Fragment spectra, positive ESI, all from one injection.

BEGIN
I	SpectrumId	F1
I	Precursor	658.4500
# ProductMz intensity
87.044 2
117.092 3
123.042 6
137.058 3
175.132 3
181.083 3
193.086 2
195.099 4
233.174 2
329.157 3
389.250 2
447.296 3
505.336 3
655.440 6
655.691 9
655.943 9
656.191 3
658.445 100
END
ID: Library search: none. No formula scored well. Fragments with one fitting formula: 117.092 C6H13O2+, 87.044 C4H7O2+. Elutes at 10.0 min.

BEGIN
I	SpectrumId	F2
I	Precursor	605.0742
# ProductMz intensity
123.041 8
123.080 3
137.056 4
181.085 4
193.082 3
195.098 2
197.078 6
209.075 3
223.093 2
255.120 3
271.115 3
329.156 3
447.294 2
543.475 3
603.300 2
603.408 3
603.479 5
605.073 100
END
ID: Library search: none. No formula scored well. Fragments with one fitting formula: 123.080 C8H11O+. Elutes at 9.8 min.

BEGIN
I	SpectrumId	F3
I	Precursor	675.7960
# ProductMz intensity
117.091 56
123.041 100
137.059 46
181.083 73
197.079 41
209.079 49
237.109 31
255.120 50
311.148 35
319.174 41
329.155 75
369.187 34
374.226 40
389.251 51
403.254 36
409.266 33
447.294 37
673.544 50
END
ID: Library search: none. No formula scored well. Fragments with one fitting formula: 117.091 C6H13O2+. Elutes at 9.8 min.

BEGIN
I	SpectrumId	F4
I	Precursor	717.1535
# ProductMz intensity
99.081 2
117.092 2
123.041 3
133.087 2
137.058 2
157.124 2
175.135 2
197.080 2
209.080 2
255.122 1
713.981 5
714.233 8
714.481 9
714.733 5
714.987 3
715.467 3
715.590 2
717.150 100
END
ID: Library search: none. No formula scored well. Fragments with one fitting formula: 117.092 C6H13O2+, 99.081 C6H11O+. Elutes at 9.9 min.

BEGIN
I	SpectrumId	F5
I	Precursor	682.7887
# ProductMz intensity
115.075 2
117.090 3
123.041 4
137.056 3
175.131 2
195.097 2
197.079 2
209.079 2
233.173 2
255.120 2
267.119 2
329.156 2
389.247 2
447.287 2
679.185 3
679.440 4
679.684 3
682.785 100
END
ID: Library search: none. No formula scored well. Elutes at 9.8 min.

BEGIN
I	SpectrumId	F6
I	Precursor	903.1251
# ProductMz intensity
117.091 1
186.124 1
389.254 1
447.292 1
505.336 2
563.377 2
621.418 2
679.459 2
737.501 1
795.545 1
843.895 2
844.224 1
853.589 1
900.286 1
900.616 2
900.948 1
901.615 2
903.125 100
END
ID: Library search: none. No formula scored well. Fragments with one fitting formula: 117.091 C6H13O2+. Elutes at 10.0 min.

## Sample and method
Sample origin: Mus musculus
Acquired on: maXis
Study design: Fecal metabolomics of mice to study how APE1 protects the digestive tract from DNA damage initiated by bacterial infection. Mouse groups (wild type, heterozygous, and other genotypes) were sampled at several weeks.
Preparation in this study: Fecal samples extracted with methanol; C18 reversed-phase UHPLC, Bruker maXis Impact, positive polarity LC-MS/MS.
This injection: extract: methanol; method: C18 RP-UHPLC, positive mode, maXis Impact; material: feces
Title: SEED Mouse Fecal
Repository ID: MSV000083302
